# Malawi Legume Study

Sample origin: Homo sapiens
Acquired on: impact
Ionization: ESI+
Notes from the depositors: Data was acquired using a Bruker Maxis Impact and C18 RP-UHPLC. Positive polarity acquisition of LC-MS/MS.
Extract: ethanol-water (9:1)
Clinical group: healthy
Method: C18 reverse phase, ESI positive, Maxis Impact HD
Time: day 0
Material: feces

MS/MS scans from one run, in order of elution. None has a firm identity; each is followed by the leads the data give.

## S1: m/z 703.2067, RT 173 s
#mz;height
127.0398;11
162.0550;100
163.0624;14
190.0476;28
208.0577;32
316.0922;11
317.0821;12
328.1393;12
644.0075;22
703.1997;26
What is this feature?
Tentative formulas, best first: C24H40N4O18P+, score 0.18. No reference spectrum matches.

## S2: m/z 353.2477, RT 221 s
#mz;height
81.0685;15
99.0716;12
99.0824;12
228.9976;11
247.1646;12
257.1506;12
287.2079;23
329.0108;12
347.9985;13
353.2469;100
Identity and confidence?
Best ion formula, uncertain: C24H33O2+. This scan alone may not settle the call. Much of the strong signal is not assigned to this ion.

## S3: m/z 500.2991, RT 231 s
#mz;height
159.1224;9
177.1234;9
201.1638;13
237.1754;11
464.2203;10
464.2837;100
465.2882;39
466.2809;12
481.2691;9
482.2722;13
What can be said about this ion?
Formula: undetermined. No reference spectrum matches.
